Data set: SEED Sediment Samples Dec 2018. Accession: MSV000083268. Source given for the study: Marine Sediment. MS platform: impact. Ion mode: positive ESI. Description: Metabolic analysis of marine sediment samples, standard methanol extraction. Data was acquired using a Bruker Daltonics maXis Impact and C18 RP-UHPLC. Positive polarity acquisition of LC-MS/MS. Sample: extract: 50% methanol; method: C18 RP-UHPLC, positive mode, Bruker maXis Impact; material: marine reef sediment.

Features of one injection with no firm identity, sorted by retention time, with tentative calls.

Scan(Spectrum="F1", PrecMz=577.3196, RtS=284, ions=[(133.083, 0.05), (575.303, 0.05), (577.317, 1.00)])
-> Ion formula C26H50NaO12+; adduct and structure open. This ion alone may not settle the call.

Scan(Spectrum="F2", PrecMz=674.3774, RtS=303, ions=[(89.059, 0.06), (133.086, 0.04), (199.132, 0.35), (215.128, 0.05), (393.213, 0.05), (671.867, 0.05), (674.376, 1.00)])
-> Small ions: 133.086 C6H13O3+, 89.059 C4H9O2+. Often a marker: 89.059 (polyethylene glycol unit); isomers are possible. Formula candidates: C33H56NO13+ (score 0.09, explains 87%). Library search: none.

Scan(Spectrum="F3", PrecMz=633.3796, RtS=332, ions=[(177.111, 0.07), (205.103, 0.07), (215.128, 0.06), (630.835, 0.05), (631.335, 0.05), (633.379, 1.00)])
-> Best ion formula, uncertain: C40H49N4O3+. A better scan would help confirm this.

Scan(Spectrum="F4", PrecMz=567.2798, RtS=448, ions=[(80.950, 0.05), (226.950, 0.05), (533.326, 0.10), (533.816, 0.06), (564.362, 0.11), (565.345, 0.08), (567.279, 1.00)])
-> Best ion formula, uncertain: C29H43O11+.

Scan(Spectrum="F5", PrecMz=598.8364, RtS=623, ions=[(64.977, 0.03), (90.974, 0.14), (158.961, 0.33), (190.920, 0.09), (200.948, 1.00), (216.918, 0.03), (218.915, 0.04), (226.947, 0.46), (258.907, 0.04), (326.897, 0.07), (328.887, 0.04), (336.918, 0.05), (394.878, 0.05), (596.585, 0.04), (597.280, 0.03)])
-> Likely inorganic or metal-containing ion.

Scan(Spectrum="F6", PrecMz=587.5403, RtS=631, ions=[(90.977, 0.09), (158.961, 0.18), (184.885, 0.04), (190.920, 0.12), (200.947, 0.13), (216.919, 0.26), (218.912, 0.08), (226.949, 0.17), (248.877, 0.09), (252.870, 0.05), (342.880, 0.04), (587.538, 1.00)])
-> Likely inorganic or metal-containing ion.
